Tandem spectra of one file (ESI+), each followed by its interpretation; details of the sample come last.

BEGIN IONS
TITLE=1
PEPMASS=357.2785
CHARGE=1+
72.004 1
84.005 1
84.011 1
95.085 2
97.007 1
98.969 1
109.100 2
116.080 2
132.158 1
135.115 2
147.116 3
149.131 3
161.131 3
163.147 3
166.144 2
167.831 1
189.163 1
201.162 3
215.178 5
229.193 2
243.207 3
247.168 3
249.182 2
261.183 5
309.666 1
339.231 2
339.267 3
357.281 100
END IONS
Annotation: Losses from the precursor: H2O to 339.267. Small ions: 109.100 C8H13+. tR 500 s.

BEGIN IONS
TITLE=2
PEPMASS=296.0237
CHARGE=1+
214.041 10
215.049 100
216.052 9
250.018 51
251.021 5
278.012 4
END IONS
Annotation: Likely Diclofenac, O=C(O)Cc1ccccc1Nc1c(Cl)cccc1Cl (C14H11Cl2NO2, [M+H]+). Likely class: Benzene and substituted derivatives. Estimated probability 0.80. tR 513 s.
Possible structures for C14H11Cl2NO2 [M+H]+ (probability): Diclofenac, O=C(O)Cc1ccccc1Nc1c(Cl)cccc1Cl: 0.80 | 2-[3-amino-2-(2,6-dichlorophenyl)phenyl]acetic acid, Nc1cccc(CC(=O)O)c1-c1c(Cl)cccc1Cl: 0.05 | other: 0.15
Peak formulas, by exact mass: m/z 214.041 C13H9ClN+ loss of CH3ClO2 | m/z 215.049 C13H10ClN+• | m/z 250.018 C13H10Cl2N+ loss of CH2O2

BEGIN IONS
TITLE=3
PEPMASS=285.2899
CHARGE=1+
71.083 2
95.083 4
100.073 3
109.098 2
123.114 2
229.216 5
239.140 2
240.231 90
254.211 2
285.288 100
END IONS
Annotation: Ion formula C17H37N2O+; adduct and structure open. This scan alone may not settle the call. Estimated probability 0.97. tR 501 s.
Possible structures for C17H36N2O [M+H]+ (probability): N-[3-(Dimethylamino)propyl]dodecanamide, CCCCCCCCCCCC(=O)NCCCN(C)C: 0.36 | N-[2-(dimethylamino)ethyl]tridecanamide, CCCCCCCCCCCCC(=O)NCCN(C)C: 0.06 | N-[3-(ethylamino)propyl]dodecanamide, CCCCCCCCCCCC(=O)NCCCNCC: 0.05 | other: 0.53
Peak formulas, by exact mass: m/z 240.231 C15H30NO+ loss of C2H7N | m/z 285.288 precursor

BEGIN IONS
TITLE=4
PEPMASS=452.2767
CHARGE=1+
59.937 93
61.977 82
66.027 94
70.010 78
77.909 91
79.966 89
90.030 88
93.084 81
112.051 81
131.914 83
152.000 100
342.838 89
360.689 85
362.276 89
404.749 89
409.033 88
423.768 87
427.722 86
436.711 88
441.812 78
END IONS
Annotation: Best ion formula, uncertain: C21H43NO7P+. This scan alone may not settle the call. tR 520 s.

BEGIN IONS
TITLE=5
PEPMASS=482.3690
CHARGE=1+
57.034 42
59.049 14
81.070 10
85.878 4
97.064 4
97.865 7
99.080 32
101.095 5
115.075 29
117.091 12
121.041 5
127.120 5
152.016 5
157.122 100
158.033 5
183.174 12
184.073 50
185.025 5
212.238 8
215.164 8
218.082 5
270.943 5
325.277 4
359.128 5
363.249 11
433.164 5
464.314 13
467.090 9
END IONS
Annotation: Small ions: 157.122 C9H17O2+, 115.075 C6H11O2+, 101.095 C6H13O+, 99.080 C6H11O+, 81.070 C6H9+, 59.049 C3H7O+. tR 528 s.

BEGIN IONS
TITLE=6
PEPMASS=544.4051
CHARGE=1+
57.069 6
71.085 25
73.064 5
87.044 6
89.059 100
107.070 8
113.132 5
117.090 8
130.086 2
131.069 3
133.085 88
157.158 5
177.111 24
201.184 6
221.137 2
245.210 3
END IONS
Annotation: [M+NH4]+ of C26H54O10; best candidate, uncertain: CCCCCCCCOCCOCCOCCOCCOCCOCCOCCOCCOCCO. Estimated probability 0.57. tR 517 s.
Possible structures for C26H54O10 [M+NH4]+ (probability): CCCCCCCCOCCOCCOCCOCCOCCOCCOCCOCCOCCO: 0.57 | CCCCC(CC)COCCOCCOCCOCCOCCOCCOCCOCCOCCO: 0.07 | other: 0.36
Peak formulas, by exact mass: m/z 57.069 C4H9+ | m/z 71.085 C5H11+ | m/z 73.064 C4H9O+ | m/z 87.044 C4H7O2+ | m/z 89.059 C4H9O2+ | m/z 107.070 C4H11O3+ | m/z 113.132 C8H17+ | m/z 117.090 C6H13O2+ | m/z 133.085 C6H13O3+ | m/z 157.158 C10H21O+ | m/z 177.111 C8H17O4+ | m/z 201.184 C12H25O2+

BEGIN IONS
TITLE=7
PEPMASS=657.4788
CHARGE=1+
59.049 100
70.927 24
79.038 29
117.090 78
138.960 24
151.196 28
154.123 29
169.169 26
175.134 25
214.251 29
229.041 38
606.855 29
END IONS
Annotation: [M+H]+ of C33H68O12; best candidate, uncertain: PPG (11), CC(O)COC(C)COC(C)COC(C)COC(C)COC(C)COC(C)COC(C)COC(C)COC(C)COC(C)CO. tR 524 s.

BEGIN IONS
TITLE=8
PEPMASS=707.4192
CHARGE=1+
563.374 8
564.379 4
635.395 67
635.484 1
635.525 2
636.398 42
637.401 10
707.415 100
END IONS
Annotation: Ion C33H64NaO14+, likely [M+Na]+ of C33H64O14; structure open. This ion alone may not settle the call. Estimated probability 0.72. tR 512 s.
Peak formulas, by exact mass: m/z 563.374 C27H56NaO10+ | m/z 635.395 C30H60NaO12+ loss of C3H4O2 | m/z 707.415 precursor

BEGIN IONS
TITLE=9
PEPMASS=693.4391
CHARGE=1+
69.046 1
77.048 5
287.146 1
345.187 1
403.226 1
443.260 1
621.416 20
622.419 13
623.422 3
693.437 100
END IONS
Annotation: Best ion formula, uncertain: C33H66NaO13+. tR 518 s.

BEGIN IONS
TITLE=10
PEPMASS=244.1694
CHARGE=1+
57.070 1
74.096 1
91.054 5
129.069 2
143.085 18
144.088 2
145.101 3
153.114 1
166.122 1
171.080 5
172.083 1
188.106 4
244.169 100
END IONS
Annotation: [M+H]+ of C16H21NO; best candidate, uncertain: Isobutylphendienamide, CC(C)CNC(=O)C=CC=CCc1ccccc1. Estimated probability 0.63. tR 507 s.
Possible structures for C16H21NO [M+H]+ (probability): Isobutylphendienamide, CC(C)CNC(=O)C=CC=CCc1ccccc1: 0.63 | other: 0.37
Peak formulas, by exact mass: m/z 74.096 C4H12N+ | m/z 91.054 C7H7+ | m/z 129.069 C10H9+ | m/z 143.085 C11H11+ | m/z 145.101 C11H13+ loss of C5H9NO | m/z 171.080 C12H11O+ loss of C4H11N | m/z 188.106 C12H14NO+ loss of C4H8 | m/z 244.169 precursor

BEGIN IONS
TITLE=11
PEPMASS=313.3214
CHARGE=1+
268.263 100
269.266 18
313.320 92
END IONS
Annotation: Likely N-[3-(dimethylamino)propyl]tetradecanamide, CCCCCCCCCCCCCC(=O)NCCCN(C)C or a close isomer (C19H40N2O, [M+H]+). Likely class: Fatty Acyls. Estimated probability 0.81. tR 528 s.
Possible structures for C19H40N2O [M+H]+ (probability): N-[3-(dimethylamino)propyl]tetradecanamide, CCCCCCCCCCCCCC(=O)NCCCN(C)C: 0.81 | other: 0.19
Peak formulas, by exact mass: m/z 268.263 C17H34NO+ loss of C2H7N | m/z 313.320 precursor

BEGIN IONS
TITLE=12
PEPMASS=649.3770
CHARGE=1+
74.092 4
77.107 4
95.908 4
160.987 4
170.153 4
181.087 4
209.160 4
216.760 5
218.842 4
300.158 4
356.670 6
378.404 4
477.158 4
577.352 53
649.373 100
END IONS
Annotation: Ion C30H58NaO13+, likely [M+Na]+ of C30H58O13; structure open. This ion alone may not settle the call. Estimated probability 0.86. tR 490 s.
Peak formulas, by exact mass: m/z 577.352 C27H54NaO11+ loss of C3H4O2 | m/z 649.373 precursor

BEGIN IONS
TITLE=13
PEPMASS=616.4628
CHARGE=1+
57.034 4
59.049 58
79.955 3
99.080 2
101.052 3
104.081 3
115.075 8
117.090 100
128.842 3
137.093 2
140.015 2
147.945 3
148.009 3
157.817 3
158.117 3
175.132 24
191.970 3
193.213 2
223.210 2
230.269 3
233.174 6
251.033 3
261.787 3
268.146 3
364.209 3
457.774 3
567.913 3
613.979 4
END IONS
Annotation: Likely PPG (10), CC(O)COC(C)COC(C)COC(C)COC(C)COC(C)COC(C)COC(C)COC(C)COC(C)CO (C30H62O11, [M+NH4]+). Estimated probability 0.78. tR 497 s.
Possible structures for C30H62O11 [M+NH4]+ (probability): PPG (10), CC(O)COC(C)COC(C)COC(C)COC(C)COC(C)COC(C)COC(C)COC(C)COC(C)CO: 0.78 | CC(O)COC(C)COC(C)COC(C)COC(C)COCC(C)OCC(C)OCC(C)OCC(C)OCC(C)O: 0.06 | other: 0.16
Peak formulas, by exact mass: m/z 57.034 C3H5O+ | m/z 59.049 C3H7O+ | m/z 115.075 C6H11O2+ | m/z 117.090 C6H13O2+ | m/z 175.132 C9H19O3+ | m/z 233.174 C12H25O4+

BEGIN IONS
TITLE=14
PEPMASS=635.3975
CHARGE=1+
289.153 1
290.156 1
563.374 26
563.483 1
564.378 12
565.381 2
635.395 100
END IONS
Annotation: Ion C30H60NaO12+, likely [M+Na]+ of C30H60O12; structure open. This ion alone may not settle the call. Estimated probability 0.89. tR 495 s.
Peak formulas, by exact mass: m/z 563.374 C27H56NaO10+ loss of C3H4O2 | m/z 635.395 precursor

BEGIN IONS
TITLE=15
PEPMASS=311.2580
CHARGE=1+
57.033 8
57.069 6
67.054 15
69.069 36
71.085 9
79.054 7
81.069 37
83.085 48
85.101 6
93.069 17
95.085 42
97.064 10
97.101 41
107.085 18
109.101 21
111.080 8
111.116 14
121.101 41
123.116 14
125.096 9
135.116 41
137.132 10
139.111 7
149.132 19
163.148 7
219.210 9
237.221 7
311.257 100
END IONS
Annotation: Ion C19H35O3+, likely [M+H-H2O]+ of C19H36O4; structure open. Likely class: Glycerolipids. Estimated probability 0.89. tR 521 s.
Peak formulas, by exact mass: m/z 57.033 C3H5O+ | m/z 57.069 C4H9+ | m/z 67.054 C5H7+ | m/z 69.069 C5H9+ | m/z 71.085 C5H11+ | m/z 79.054 C6H7+ | m/z 81.069 C6H9+ | m/z 83.085 C6H11+ | m/z 85.101 C6H13+ | m/z 93.069 C7H9+ | m/z 95.085 C7H11+ | m/z 97.064 C6H9O+ | m/z 97.101 C7H13+ | m/z 107.085 C8H11+ | m/z 109.101 C8H13+ | m/z 111.080 C7H11O+ | m/z 111.116 C8H15+ | m/z 121.101 C9H13+ | m/z 123.116 C9H15+ | m/z 125.096 C8H13O+ | m/z 135.116 C10H15+ | m/z 137.132 C10H17+ | m/z 139.111 C9H15O+ | m/z 149.132 C11H17+ | m/z 163.148 C12H19+ | m/z 219.210 C16H27+ loss of C3H8O3 | m/z 237.221 C16H29O+ loss of C3H6O2 | m/z 311.257 precursor

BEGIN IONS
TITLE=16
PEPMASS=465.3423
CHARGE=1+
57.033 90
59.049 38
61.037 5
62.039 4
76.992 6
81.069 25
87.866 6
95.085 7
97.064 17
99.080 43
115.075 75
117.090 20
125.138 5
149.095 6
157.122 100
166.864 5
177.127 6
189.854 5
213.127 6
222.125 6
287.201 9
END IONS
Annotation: Ion C24H49O8+, likely [M+H]+ of C24H48O8; structure open. Likely class: Organooxygen compounds. Estimated probability 0.87. tR 527 s.
Possible structures (probability): C=CCOCC(C)OCC(C)OCC(C)OCC(C)OCC(C)OCC(C)OCC(C)O as [M+H]+ (in silico): 0.16 | PPG (8), CC(O)COC(C)COC(C)COC(C)COC(C)COC(C)COC(C)COC(C)CO as [M+H-H2O]+: 0.10 | other: 0.74
Peak formulas, by exact mass: m/z 57.033 C3H5O+ | m/z 59.049 C3H7O+ | m/z 81.069 C6H9+ | m/z 95.085 C7H11+ | m/z 97.064 C6H9O+ | m/z 99.080 C6H11O+ | m/z 115.075 C6H11O2+ | m/z 117.090 C6H13O2+ | m/z 149.095 C10H13O+ | m/z 157.122 C9H17O2+ | m/z 177.127 C12H17O+ | m/z 213.127 C15H17O+

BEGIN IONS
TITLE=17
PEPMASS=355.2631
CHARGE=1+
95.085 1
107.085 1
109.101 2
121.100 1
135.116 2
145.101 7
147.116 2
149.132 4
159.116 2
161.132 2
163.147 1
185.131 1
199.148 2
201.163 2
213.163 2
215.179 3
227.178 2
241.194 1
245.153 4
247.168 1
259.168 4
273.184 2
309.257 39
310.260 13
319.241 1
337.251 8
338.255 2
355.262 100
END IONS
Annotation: [M+H-2H2O]+ of C24H38O4; best candidate, uncertain: 12-Ketolithocholic acid, CC(CCC(=O)O)C1CCC2C3CCC4CC(O)CCC4(C)C3CC(=O)C12C. Likely class: Steroids and steroid derivatives. Estimated probability 0.60. tR 506 s.
Possible structures for C24H38O4 [M+H-2H2O]+ (probability): 12-Ketolithocholic acid, CC(CCC(=O)O)C1CCC2C3CCC4CC(O)CCC4(C)C3CC(=O)C12C: 0.60 | other: 0.40
Peak formulas, by exact mass: m/z 145.101 C11H13+ | m/z 147.116 C11H15+ | m/z 149.132 C11H17+ | m/z 159.116 C12H15+ | m/z 199.148 C15H19+ | m/z 201.163 C15H21+ | m/z 213.163 C16H21+ | m/z 215.179 C16H23+ | m/z 227.178 C17H23+ | m/z 245.153 C16H21O2+ | m/z 259.168 C17H23O2+ loss of C7H12 | m/z 273.184 C18H25O2+ loss of C6H10 | m/z 309.257 C23H33+ loss of CH2O2 | m/z 337.251 C24H33O+ loss of H2O | m/z 355.262 precursor

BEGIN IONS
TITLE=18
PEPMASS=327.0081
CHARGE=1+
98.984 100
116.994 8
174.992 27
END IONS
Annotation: Best ion formula, uncertain: C9H19Cl3O4P+. Likely class: Organic phosphoric acids and derivatives. Estimated probability 0.88. tR 488 s.
Possible structures for C9H18Cl3O4P [M+H]+ (probability): Tris(1-chloro-2-propyl)phosphate, CC(CCl)OP(=O)(OC(C)CCl)OC(C)CCl: 0.30 | Tris(2-chloropropyl) phosphate, CC(Cl)COP(=O)(OCC(C)Cl)OCC(C)Cl: 0.04 | other: 0.66

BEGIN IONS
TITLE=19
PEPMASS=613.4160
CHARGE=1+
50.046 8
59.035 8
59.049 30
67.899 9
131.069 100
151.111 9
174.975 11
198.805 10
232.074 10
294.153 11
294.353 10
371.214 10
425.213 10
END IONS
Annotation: Best ion formula, uncertain: C30H61O12+. Estimated probability 0.51. tR 501 s.
Peak formulas, by exact mass: m/z 59.049 C3H7O+ | m/z 131.069 C6H11O3+ | m/z 151.111 C10H15O+

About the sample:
Source given for the study: environmental samples
Acquired on: LTQ Orbitrap Elite
Run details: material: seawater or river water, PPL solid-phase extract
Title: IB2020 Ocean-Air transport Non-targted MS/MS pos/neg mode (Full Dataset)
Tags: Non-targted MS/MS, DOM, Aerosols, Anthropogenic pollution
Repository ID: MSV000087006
